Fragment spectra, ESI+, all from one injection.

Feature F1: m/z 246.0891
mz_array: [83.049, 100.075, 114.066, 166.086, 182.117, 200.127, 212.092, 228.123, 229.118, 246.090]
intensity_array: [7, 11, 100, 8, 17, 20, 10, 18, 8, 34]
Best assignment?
Fragments with one fitting formula: 114.066 C4H8N3O+, 100.075 C5H10NO+, 83.049 C5H7O+. Retention time: 7.5 min.

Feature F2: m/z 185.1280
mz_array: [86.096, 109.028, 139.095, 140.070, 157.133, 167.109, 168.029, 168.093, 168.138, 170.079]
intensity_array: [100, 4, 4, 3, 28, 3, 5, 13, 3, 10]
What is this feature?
Ion C9H17N2O2+, likely [M+H]+ of C9H16N2O2; structure open. Retention time: 7.4 min.
Candidates, with the chance of each: 13% 3-methyl-6-(2-methylpropyl)piperazine-2,5-dione, CC(C)CC1NC(=O)C(C)NC1=O as [M+H]+; 8% 3-[(2S)-Butan-2-yl]-6-methylpiperazine-2,5-dione, CCC(C)C1NC(=O)C(C)NC1=O as [M+H]+; 6% Ala-Leu, CC(C)CC(NC(=O)C(C)N)C(=O)O as [M+H-H2O]+; 73% other
Assigned peaks: m/z 86.096 C5H12N+ (loss of C4H5NO2); m/z 157.133 C8H17N2O+ (loss of CO)

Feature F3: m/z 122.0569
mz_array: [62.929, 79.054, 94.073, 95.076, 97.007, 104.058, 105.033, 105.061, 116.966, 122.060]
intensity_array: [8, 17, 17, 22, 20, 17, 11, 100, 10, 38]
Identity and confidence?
Unassigned. Retention time: 7.3 min.

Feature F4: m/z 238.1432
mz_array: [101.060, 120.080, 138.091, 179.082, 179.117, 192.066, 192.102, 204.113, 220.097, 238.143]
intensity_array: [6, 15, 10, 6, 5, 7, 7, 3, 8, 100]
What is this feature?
Tentative composition C13H20NO3+. Retention time: 7.4 min.
Candidates for C13H19NO3 [M+H]+, with the chance of each: 27% 7-Angelylretronecine, CC=C(C)C(=O)OC1CCN2CC=C(CO)C12; 11% CC=C(C)C(=O)OCC1=CCN2CCC(O)C12; 5% CC(C)=CC(=O)OC1CCN2CC=C(CO)C12; 57% other
Assigned peaks: m/z 101.060 C5H9O2+; m/z 120.080 C8H10N+; m/z 138.091 C8H12NO+; m/z 192.102 C11H14NO2+ (loss of C2H6O); m/z 238.143 precursor

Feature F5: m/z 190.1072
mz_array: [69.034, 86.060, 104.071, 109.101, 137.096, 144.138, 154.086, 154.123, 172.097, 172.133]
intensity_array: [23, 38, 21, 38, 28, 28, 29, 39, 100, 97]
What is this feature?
Composition C8H16NO4+; not identified further. Retention time: 7.4 min.

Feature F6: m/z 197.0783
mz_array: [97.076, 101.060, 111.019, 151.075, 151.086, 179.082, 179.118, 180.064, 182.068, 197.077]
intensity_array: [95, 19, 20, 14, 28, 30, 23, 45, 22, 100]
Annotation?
Fragments with one fitting formula: 151.086 C8H11N2O+, 101.060 C5H9O2+. Retention time: 7.3 min.

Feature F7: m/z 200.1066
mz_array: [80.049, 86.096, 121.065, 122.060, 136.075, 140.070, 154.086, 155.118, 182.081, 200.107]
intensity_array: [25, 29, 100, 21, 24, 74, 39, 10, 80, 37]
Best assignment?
Tentative composition C13H14NO+. Retention time: 7.4 min.

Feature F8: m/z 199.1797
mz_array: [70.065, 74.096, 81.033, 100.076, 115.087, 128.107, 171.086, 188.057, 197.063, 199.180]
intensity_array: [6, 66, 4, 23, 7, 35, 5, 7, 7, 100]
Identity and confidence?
Ion C11H23N2O+, likely [M+H]+ of C11H22N2O; structure open. A better scan would help confirm this. Retention time: 7.3 min.
Candidates for C11H22N2O [M+H]+, with the chance of each: 28% 3-cyclohexyl-1,1-diethylurea, CCN(CC)C(=O)NC1CCCCC1; 3% 3-(cyclopentylmethyl)-1,1-diethylurea, CCN(CC)C(=O)NCC1CCCC1; 69% other
Assigned peaks: m/z 70.065 C4H8N+; m/z 74.096 C4H12N+; m/z 81.033 C5H5O+; m/z 100.076 C5H10NO+ (loss of C6H13N); m/z 115.087 C5H11N2O+ (loss of C6H12); m/z 128.107 C7H14NO+ (loss of C4H9N); m/z 199.180 precursor

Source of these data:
Organism or sample type: Homo sapiens
Preparation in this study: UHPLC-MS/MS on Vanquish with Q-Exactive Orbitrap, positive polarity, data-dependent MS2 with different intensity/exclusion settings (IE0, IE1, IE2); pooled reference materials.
Run details: material: stool; treatment: omnivore diet; method: LC-MS/MS positive, data-dependent MS2 setting IE2; extract: lyophilized
Data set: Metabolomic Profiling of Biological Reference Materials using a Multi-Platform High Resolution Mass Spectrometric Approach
